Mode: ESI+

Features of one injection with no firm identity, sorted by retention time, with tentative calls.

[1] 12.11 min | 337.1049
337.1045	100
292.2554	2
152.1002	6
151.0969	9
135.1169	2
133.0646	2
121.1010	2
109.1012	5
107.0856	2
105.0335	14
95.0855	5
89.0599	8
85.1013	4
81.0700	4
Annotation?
Ion formula probably C18H18NaO5+. The call may need more than this one scan. (p = 0.50).
Fragment ions: 81.0700 C6H9+; 85.1013 C6H13+; 95.0855 C7H11+; 105.0335 C7H5O+; 107.0856 C8H11+; 109.1012 C8H13+; 121.1010 C9H13+; 133.0646 C9H9O+; 135.1169 C10H15+; 337.1045 C18H18NaO5+ precursor

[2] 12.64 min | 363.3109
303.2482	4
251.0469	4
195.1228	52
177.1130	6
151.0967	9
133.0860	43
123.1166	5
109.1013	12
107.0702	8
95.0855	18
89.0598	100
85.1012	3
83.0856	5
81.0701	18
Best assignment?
Tentatively 3,6,9,12-Tetraoxatetracosan-1-ol, CCCCCCCCCCCCOCCOCCOCCOCCO or a related isomer (C20H42O5, [M+H]+). Class: Organooxygen compounds. (p = 0.57).
Possible structures for C20H42O5 [M+H]+ (probability): 3,6,9,12-Tetraoxatetracosan-1-ol, CCCCCCCCCCCCOCCOCCOCCOCCO (0.30); 2-[2-[2-[2-(3-methylundecoxy)ethoxy]ethoxy]ethoxy]ethanol, CCCCCCCCC(C)CCOCCOCCOCCOCCO (0.03); not listed (0.67)
Fragment ions: 81.0701 C6H9+; 83.0856 C6H11+; 95.0855 C7H11+; 107.0702 C4H11O3+; 109.1013 C8H13+; 123.1166 C9H15+; 151.0967 C6H15O4+; 195.1228 C8H19O5+ (loss of C12H24)

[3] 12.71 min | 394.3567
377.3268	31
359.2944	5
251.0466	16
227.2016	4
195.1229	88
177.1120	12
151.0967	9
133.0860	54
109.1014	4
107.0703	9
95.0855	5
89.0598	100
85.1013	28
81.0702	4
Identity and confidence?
Small ions: 107.0703 C4H11O3+, 95.0855 C7H11+, 89.0598 C4H9O2+, 85.1013 C6H13+.

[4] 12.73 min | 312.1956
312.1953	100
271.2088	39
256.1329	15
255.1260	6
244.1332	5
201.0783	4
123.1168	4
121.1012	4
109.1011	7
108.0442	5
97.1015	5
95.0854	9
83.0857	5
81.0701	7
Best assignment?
Likely formula C20H25NO2 ([M+H]+, ion C20H26NO2+). (p = 0.78).
Fragment ions: 81.0701 C6H9+; 83.0857 C6H11+; 95.0854 C7H11+; 97.1015 C7H13+; 108.0442 C6H6NO+; 109.1011 C8H13+; 121.1012 C9H13+ (loss of C11H13NO2); 123.1168 C9H15+ (loss of C11H11NO2); 244.1332 C15H18NO2+ (loss of C5H8); 255.1260 C16H17NO2+•; 256.1329 C16H18NO2+ (loss of C4H8); 312.1953 C20H26NO2+ precursor

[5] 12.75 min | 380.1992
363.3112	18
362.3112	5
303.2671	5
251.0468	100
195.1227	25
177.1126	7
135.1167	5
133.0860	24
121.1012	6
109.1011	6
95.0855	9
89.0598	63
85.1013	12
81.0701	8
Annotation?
Tentative formulas, best first: C20H31NO4P+ (score 0.27, explains 80%). Small ions: 121.1012 C9H13+, 109.1011 C8H13+, 95.0855 C7H11+, 89.0598 C4H9O2+, 85.1013 C6H13+, 81.0701 C6H9+.

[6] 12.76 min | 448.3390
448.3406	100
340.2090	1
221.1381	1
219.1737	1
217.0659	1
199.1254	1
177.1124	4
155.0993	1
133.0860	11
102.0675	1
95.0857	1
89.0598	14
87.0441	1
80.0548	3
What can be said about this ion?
Small ions: 95.0857 C7H11+, 89.0598 C4H9O2+, 87.0441 C4H7O2+.

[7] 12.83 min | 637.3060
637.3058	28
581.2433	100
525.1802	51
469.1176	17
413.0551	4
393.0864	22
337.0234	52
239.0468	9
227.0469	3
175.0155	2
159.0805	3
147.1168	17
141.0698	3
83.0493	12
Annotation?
[M+H]+ of C33H50O8P2; best candidate, uncertain: CC(C)(C)c1ccc(OP2(=O)OCC3(CO2)COP(=O)(Oc2ccc(C(C)(C)C)cc2C(C)(C)C)OC3)c(C(C)(C)C)c1. Class: Organic phosphoric acids and derivatives. (p = 0.65).
Possible structures for C33H50O8P2 [M+H]+ (probability): CC(C)(C)c1ccc(OP2(=O)OCC3(CO2)COP(=O)(Oc2ccc(C(C)(C)C)cc2C(C)(C)C)OC3)c(C(C)(C)C)c1 (0.65); not listed (0.35)
Fragment ions: 83.0493 C5H7O+; 147.1168 C11H15+; 239.0468 C11H12O4P+; 337.0234 C11H15O8P2+; 393.0864 C15H23O8P2+; 469.1176 C21H27O8P2+ (loss of C12H24); 525.1802 C25H35O8P2+ (loss of C8H16); 581.2433 C29H43O8P2+ (loss of C4H8); 637.3058 C33H51O8P2+ precursor

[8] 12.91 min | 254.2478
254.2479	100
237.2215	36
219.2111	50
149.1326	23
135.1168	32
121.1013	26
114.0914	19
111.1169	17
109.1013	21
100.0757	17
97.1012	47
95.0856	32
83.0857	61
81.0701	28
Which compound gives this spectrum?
Likely formula C16H31NO ([M+H]+, ion C16H32NO+). Class: Fatty Acyls. (p = 0.74).
Fragment ions: 81.0701 C6H9+ (loss of C10H23NO); 83.0857 C6H11+ (loss of C10H21NO); 95.0856 C7H11+ (loss of C9H21NO); 97.1012 C7H13+ (loss of C9H19NO); 100.0757 C5H10NO+ (loss of C11H22); 109.1013 C8H13+ (loss of C8H19NO); 111.1169 C8H15+ (loss of C8H17NO); 114.0914 C6H12NO+ (loss of C10H20); 121.1013 C9H13+ (loss of C7H19NO); 135.1168 C10H15+ (loss of C6H17NO); 219.2111 C16H27+ (loss of H2O + NH3); 237.2215 C16H29O+ (loss of NH3); 254.2479 C16H32NO+ precursor

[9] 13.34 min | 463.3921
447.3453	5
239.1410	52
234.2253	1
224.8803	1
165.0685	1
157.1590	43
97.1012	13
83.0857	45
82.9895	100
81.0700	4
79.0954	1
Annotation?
Tentative formulas, best first: C26H56O4P+ (score 0.76, explains 87%). Top candidate: [M+H]+ of C26H55O4P. Assuming C26H56O4P+: main product ions: 239.1410 C10H24O4P+, 157.1590 C10H21O+, 97.1012 C7H13+, 83.0857 C6H11+, 82.9895 H4O3P+, 81.0700 C6H9+.

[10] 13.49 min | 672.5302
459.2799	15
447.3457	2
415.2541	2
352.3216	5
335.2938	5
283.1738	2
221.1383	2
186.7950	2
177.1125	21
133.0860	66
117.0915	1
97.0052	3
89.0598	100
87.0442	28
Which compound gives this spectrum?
Likely formula C34H70O11 ([M+NH4]+, ion C34H74NO11+). This scan alone may not settle the call. (p = 0.77).
Possible structures for C34H70O11 [M+NH4]+ (probability): CCCCCCCCCCCCCCOCCOCCOCCOCCOCCOCCOCCOCCOCCOCCO (0.22); CCCCCCCCCCCCC(C)OCCOCCOCCOCCOCCOCCOCCOCCOCCOCCO (in silico) (0.04); not listed (0.74)
Fragment ions: 87.0442 C4H7O2+; 89.0598 C4H9O2+; 133.0860 C6H13O3+; 177.1125 C8H17O4+; 335.2938 C22H39O2+; 352.3216 C22H42NO2+; 459.2799 C20H43O11+

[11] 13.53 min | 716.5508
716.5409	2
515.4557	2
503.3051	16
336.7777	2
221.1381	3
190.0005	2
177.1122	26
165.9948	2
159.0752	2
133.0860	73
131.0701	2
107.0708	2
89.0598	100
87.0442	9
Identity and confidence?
Likely formula C36H74O12 ([M+NH4]+, ion C36H78NO12+). Class: Organooxygen compounds. (p = 0.77).
Possible structures for C36H74O12 [M+NH4]+ (probability): CCCCCCCCCCCCCCOCCOCCOCCOCCOCCOCCOCCOCCOCCOCCOCCO (0.46); not listed (0.54)
Fragment ions: 87.0442 C4H7O2+; 89.0598 C4H9O2+; 133.0860 C6H13O3+; 177.1122 C8H17O4+; 503.3051 C22H47O12+

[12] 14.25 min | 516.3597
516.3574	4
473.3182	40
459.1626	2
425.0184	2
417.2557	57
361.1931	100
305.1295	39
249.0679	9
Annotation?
Tentative formulas, best first: C31H51NO3P+ (score 0.14, explains 92%).

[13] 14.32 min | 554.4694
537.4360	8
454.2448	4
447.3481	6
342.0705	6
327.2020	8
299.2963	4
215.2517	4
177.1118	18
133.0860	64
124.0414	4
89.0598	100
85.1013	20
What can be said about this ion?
Small ions: 89.0598 C4H9O2+, 85.1013 C6H13+.

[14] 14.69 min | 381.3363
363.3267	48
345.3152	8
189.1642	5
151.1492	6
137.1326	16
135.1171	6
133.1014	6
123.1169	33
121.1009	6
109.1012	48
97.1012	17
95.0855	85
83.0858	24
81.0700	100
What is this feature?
A weak lead: FA 24:1;O2, C24H46O4, [M+H-H2O]+. (p = 0.66).
Fragment ions: 81.0700 C6H9+; 83.0858 C6H11+; 95.0855 C7H11+; 97.1012 C7H13+; 109.1012 C8H13+; 121.1009 C9H13+; 123.1169 C9H15+; 133.1014 C10H13+; 135.1171 C10H15+; 137.1326 C10H17+; 151.1492 C11H19+; 189.1642 C14H21+ (loss of C10H24O3); 345.3152 C24H41O+ (loss of 2 H2O); 363.3267 C24H43O2+ (loss of H2O)

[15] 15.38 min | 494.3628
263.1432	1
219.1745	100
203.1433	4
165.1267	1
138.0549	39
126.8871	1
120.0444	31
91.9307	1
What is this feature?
Ion formula probably C32H48NO3+. (p = 0.73).
Fragment ions: 120.0444 C7H6NO+; 138.0549 C7H8NO2+; 203.1433 C14H19O+; 219.1745 C15H23O+

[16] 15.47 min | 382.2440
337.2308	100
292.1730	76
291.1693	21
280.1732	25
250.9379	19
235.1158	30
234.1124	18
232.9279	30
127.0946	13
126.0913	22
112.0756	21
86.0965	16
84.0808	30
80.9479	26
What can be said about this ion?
Small ions: 86.0965 C5H12N+, 84.0808 C5H10N+.

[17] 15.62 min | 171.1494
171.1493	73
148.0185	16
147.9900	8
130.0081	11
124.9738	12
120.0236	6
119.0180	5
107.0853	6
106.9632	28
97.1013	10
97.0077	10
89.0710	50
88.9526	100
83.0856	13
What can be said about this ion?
Likely formula C9H18N2O ([M+H]+, ion C9H19N2O+). Some main peaks are unassigned, so the spectrum may be mixed.

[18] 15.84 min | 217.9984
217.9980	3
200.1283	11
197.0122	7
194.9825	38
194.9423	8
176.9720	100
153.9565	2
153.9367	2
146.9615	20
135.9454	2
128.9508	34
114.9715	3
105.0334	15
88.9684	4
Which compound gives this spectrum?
Reads as inorganic or metal-containing ion. (p = 0.80)

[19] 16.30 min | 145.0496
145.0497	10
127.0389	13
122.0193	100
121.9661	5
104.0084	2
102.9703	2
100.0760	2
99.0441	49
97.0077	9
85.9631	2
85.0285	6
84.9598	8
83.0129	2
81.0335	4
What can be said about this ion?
Ion formula C6H9O4+; adduct and structure open. Some main peaks are unassigned, so the spectrum may be mixed.
